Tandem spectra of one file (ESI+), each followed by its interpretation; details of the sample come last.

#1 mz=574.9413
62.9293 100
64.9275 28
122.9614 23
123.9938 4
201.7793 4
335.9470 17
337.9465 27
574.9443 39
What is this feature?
Likely inorganic or metal-containing ion. (p = 0.80). Elutes at 6.3 min.

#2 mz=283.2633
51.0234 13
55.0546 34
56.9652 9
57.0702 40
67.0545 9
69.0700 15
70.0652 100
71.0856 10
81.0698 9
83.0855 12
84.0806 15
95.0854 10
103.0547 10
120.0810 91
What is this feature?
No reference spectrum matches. Formula: undetermined. Small ions: 95.0854 C7H11+, 83.0855 C6H11+, 81.0698 C6H9+, 71.0856 C5H11+, 70.0652 C4H8N+, 69.0700 C5H9+, 67.0545 C5H7+, 57.0702 C4H9+, 55.0546 C4H7+, 51.0234 C4H3+. Elutes at 5.0 min.

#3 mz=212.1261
50.0156 48 "C4H2+•"
51.0234 65 "C4H3+"
53.0390 44 "C4H5+"
55.0546 16 "C4H7+"
56.9652 14
57.0702 10 "C4H9+"
70.0653 39 "C4H8N+"
77.0386 9 "C6H5+"
95.0492 100 "C6H7O+"
96.0525 8
105.0449 21
141.0006 70
194.1153 23 "C9H17NNaO2+ (H2O lost)"
212.1261 22 "C9H19NNaO3+ (precursor)"
What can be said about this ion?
Tentative composition C9H19NNaO3+. Another ion of the same compound would help confirm this. (p = 0.71). Elutes at 6.1 min.

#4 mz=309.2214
55.0546 10 "C4H7+"
56.9652 39
58.0654 10
65.0389 30 "C5H5+"
91.0543 28 "C7H7+"
95.0492 9 "C6H7O+"
104.1070 10
105.0700 25 "C8H9+"
115.0542 23 "C9H7+"
128.0622 13 "C10H8+•"
184.0736 10
213.1277 25 "C15H17O+ (C7H12 lost)"
291.2106 29 "C22H27+ (H2O lost)"
309.2213 100 "C22H29O+ (precursor)"
What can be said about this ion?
Composition C22H29O+; not identified further. (p = 0.98). Elutes at 9.1 min.

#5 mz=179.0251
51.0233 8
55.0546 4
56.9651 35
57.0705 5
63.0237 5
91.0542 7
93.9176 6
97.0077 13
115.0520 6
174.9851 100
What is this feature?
Likely inorganic or metal-containing ion. (p = 0.80). Elutes at 2.9 min.

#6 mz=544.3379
60.0811 8 "C3H10N+"
63.8975 5
86.0967 13 "C5H12N+"
104.1071 100 "C5H14NO+"
131.9628 6
202.8478 6
223.9836 6
275.2798 8
296.1593 6
404.3494 7 "C24H47NNaO2+"
485.2630 28 "C23H43NaO7P+ (C3H9N lost)"
544.3375 36 "C26H52NNaO7P+ (precursor)"
Annotation?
C26H52NNaO7P+; most likely C26H52NO7P as [M+Na]+. No structure assigned. Likely class: Glycerophospholipids. (p = 0.81). Elutes at 7.8 min.

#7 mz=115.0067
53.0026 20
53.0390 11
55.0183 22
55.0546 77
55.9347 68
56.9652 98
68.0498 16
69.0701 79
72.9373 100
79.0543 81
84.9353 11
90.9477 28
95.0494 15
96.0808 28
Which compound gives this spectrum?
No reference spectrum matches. Formula: undetermined. Elutes at 1.8 min.

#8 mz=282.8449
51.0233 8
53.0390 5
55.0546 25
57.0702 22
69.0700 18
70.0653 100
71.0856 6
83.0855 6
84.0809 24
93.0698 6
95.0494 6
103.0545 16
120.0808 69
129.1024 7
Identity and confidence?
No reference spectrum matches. Formula: undetermined. Small ions: 71.0856 C5H11+, 70.0653 C4H8N+, 69.0700 C5H9+, 57.0702 C4H9+, 55.0546 C4H7+, 53.0390 C4H5+, 51.0233 C4H3+. Elutes at 5.0 min.

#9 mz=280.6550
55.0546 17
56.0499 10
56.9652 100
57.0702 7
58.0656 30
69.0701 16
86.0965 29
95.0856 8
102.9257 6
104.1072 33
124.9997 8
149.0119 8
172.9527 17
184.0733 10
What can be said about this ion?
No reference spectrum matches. Formula: undetermined. Small ions: 69.0701 C5H9+, 58.0656 C3H8N+, 57.0702 C4H9+, 56.0499 C3H6N+, 55.0546 C4H7+. Elutes at 8.8 min.

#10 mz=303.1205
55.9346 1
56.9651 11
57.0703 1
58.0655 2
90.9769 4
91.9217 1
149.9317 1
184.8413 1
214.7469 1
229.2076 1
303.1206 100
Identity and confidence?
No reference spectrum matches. Formula: undetermined. Small ions: 58.0655 C3H8N+, 57.0703 C4H9+. Elutes at 7.8 min.

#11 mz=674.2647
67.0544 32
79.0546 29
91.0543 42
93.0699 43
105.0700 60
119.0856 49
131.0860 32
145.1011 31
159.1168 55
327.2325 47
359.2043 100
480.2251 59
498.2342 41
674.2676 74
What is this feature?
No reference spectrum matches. Candidate ion formulas, none certain: C34H44NO11S+ (score 0.08, explains 100%). Neutral losses: C6H8O6 to 498.2342. Small ions: 159.1168 C12H15+, 145.1011 C11H13+, 131.0860 C10H11+, 119.0856 C9H11+, 105.0700 C8H9+, 93.0699 C7H9+, 91.0543 C7H7+, 79.0546 C6H7+, 67.0544 C5H7+. Elutes at 7.4 min.

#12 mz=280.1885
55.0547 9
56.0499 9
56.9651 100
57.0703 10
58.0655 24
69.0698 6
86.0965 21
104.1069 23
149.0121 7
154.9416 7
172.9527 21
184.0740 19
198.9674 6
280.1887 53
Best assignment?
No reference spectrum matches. Formula: undetermined. Small ions: 104.1069 C5H14NO+, 86.0965 C5H12N+, 69.0698 C5H9+, 58.0655 C3H8N+, 57.0703 C4H9+, 56.0499 C3H6N+, 55.0547 C4H7+. Elutes at 8.6 min.

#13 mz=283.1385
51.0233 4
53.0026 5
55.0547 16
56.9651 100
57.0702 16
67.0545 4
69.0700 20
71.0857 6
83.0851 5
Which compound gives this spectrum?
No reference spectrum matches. Formula: undetermined. Small ions: 71.0857 C5H11+, 69.0700 C5H9+, 57.0702 C4H9+, 55.0547 C4H7+. Elutes at 7.9 min.

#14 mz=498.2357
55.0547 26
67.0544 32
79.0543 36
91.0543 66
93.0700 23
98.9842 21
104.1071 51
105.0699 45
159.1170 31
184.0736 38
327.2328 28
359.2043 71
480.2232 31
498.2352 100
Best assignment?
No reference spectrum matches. Formula: undetermined. Small ions: 159.1170 C12H15+, 105.0699 C8H9+, 104.1071 C5H14NO+, 93.0700 C7H9+, 91.0543 C7H7+, 79.0543 C6H7+, 67.0544 C5H7+, 55.0547 C4H7+. Elutes at 8.1 min.

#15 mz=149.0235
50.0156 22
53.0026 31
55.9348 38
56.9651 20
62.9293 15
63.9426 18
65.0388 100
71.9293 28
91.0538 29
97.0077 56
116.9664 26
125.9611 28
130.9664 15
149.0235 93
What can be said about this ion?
Composition C8H5O3+; not identified further. Elutes at 5.5 min.

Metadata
Species: Homo sapiens
Acquired on: Q Exactive
Material: plasma
Clinical group: first episode psychosis
Title: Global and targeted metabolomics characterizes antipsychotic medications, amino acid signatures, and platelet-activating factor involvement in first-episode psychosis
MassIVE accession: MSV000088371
